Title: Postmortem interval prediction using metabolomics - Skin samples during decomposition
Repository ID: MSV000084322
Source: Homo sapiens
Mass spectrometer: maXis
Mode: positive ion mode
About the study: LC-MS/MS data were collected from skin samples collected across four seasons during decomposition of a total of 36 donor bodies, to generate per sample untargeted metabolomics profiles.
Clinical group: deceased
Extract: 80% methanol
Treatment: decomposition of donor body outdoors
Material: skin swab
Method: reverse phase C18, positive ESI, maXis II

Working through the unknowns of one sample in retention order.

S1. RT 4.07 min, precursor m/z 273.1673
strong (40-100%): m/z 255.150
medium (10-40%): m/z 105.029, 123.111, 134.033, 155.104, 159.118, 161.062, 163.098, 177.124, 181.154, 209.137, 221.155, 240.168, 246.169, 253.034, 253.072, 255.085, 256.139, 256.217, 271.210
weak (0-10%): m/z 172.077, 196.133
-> Tentative composition C14H25O5+. A better scan would help confirm this. Much of the strong signal is not assigned to this ion.

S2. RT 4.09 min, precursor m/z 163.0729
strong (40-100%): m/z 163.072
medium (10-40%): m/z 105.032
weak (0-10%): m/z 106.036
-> Tentative composition C8H12NaO2+. A better scan would help confirm this.
Peak assignments: 163.072 C8H12NaO2+ precursor | 105.032 C5H6NaO+ (loss of C3H6O)

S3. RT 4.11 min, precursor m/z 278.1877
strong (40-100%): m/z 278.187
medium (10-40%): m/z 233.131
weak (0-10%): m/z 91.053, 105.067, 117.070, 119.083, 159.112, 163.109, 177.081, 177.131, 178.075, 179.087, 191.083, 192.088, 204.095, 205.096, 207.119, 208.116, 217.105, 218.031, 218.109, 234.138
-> The ion is C20H24N+.

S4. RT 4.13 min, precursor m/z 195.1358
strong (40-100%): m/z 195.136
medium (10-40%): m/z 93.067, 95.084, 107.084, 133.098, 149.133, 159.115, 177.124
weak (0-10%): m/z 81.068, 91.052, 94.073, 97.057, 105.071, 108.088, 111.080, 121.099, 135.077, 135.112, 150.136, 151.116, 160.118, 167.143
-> Losses from the precursor: 2 H2O to 159.115. No confident formula. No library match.

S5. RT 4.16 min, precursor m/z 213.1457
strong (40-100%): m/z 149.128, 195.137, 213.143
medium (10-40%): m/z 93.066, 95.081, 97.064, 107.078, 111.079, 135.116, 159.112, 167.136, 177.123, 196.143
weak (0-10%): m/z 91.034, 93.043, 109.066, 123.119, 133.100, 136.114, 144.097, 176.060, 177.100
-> The ion is C12H21O3+. A better scan would help confirm this.

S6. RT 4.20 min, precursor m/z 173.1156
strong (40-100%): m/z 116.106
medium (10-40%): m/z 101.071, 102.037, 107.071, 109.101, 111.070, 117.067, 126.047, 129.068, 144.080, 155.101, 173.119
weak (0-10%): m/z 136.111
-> The ion is C9H17O3+. A better scan would help confirm this.

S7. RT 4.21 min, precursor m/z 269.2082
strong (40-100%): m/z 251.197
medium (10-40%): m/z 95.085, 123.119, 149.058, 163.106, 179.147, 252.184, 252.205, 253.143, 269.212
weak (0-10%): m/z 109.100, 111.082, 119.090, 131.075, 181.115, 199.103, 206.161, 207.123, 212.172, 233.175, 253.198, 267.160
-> Tentative composition C16H29O3+. A better scan would help confirm this.

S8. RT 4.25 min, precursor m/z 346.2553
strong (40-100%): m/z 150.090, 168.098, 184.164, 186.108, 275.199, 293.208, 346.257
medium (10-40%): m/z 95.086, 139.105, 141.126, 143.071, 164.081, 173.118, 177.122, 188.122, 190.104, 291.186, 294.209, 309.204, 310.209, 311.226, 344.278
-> Tentative composition C18H36NO5+. A better scan would help confirm this. Much of the strong signal is not assigned to this ion.
